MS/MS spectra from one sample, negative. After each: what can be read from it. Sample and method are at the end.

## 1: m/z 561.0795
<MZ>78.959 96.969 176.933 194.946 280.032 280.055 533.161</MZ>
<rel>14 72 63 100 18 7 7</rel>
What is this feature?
Reads as inorganic or metal-containing ion. Estimated probability 0.80. Retention time: 492 s.

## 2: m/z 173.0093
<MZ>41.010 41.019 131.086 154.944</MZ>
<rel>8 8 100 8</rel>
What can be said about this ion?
The ion is C6H5O6-. Another ion of the same compound would help confirm this. Some main peaks are unassigned, so the spectrum may be mixed. Retention time: 493 s.

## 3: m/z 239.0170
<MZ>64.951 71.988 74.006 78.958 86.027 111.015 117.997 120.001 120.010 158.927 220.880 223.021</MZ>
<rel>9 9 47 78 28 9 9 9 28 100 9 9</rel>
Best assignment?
Likely Cystine, NC(CSSCC(N)C(=O)O)C(=O)O (C6H12N2O4S2, [M-H]-). Some main peaks are unassigned, so the spectrum may be mixed. Retention time: 493 s.

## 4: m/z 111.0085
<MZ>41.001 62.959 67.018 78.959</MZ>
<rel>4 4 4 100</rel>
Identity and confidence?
Likely formula C5H4O3 ([M-H]-, ion C5H3O3-). Some main peaks are unassigned, so the spectrum may be mixed. Retention time: 493 s.

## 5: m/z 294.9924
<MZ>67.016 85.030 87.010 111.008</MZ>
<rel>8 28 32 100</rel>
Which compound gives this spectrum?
Small ions: 87.010 C3H3O3-, 85.030 C4H5O2-. Retention time: 494 s.

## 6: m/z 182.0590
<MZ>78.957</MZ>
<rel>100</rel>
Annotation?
The ion is C5H13NO4P-. Another ion of the same compound would help confirm this. Some main peaks are unassigned, so the spectrum may be mixed. Retention time: 495 s.

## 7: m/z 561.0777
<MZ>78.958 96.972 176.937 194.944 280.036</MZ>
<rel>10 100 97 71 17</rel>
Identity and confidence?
Reads as inorganic or metal-containing ion. Estimated probability 0.80. Retention time: 496 s.

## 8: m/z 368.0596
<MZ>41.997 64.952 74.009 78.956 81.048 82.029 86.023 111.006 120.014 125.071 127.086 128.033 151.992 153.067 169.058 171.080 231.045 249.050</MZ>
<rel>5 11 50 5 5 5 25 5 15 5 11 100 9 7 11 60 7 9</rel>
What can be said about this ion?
The ion is C11H18N3O7S2-. Retention time: 496 s.

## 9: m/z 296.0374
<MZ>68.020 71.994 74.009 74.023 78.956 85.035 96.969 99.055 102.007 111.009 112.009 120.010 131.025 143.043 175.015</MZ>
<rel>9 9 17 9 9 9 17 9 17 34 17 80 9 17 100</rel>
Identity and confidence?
The ion is C8H14N3O5S2-. This scan alone may not settle the call. Retention time: 497 s.

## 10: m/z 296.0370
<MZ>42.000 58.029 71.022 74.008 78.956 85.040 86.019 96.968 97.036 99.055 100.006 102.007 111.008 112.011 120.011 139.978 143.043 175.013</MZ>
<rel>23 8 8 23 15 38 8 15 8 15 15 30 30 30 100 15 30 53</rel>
<ann>"" "C2H4NO-" "" "C2H4NS-" "" "C3H5N2O-" "" "" "" "" "" "" "C5H3O3-" "" "C3H6NO2S-" "" "" ""</ann>
Identity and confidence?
[M-H]- of C8H15N3O5S2; a weak lead is Cystinylglycine, NC(CSSCC(N)C(=O)NCC(=O)O)C(=O)O or something close to it. Estimated probability 0.51. Retention time: 498 s.
Possible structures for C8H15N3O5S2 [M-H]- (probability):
Cystinylglycine, NC(CSSCC(N)C(=O)NCC(=O)O)C(=O)O (51%)
NCC(=O)NC(CSSCC(N)C(=O)O)C(=O)O (7%)
not listed (42%)

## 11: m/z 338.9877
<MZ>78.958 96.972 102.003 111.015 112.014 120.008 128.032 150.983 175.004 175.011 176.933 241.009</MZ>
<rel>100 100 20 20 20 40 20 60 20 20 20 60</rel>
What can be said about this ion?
Ion formula probably C6H13O12P2-. This spectrum alone may not be enough to confirm it. Some main peaks are unassigned, so the spectrum may be mixed. Retention time: 498 s.

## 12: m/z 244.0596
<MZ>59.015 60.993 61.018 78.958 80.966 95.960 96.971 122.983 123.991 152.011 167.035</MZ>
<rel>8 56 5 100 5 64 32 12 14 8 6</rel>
<ann>"C2H3O2-" "CHO3-" "" "O3P-" "" "" "H2O4P-" "" "" "C3H7NO4P- (C3H8O3 lost)" ""</ann>
Annotation?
Ion formula probably C6H15NO7P-. Another ion of the same compound would help confirm this. Estimated probability 0.63. Retention time: 500 s.

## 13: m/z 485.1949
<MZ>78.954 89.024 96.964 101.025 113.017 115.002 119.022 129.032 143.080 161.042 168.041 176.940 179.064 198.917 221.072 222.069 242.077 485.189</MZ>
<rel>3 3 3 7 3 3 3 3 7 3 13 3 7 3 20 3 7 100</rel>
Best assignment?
Small ions: 101.025 C4H5O3-, 89.024 C3H5O3-. Possible markers: 89.024 (lactate). Retention time: 508 s.

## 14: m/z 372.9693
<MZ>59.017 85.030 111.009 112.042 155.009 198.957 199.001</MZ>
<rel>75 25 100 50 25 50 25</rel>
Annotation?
Small ions: 111.009 C5H3O3-, 85.030 C4H5O2-. The spectrum may be mixed. Retention time: 510 s.

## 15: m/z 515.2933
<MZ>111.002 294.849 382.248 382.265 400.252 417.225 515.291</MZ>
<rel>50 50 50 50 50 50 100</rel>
<ann>"" "" "C18H32N5O4-" "C15H36N5O6-" "C13H34N7O7-" "C20H29N6O4- (CH10N2O3 lost)" "C21H39N8O7- precursor"</ann>
Which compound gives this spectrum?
Likely formula C21H40N8O7 ([M-H]-, ion C21H39N8O7-). This scan alone may not settle the call. Estimated probability 0.89. The spectrum may be mixed. Retention time: 510 s.

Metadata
Source: Homo sapiens
Acquired on: ABI Sciex 6600 TripleTOF
Sample: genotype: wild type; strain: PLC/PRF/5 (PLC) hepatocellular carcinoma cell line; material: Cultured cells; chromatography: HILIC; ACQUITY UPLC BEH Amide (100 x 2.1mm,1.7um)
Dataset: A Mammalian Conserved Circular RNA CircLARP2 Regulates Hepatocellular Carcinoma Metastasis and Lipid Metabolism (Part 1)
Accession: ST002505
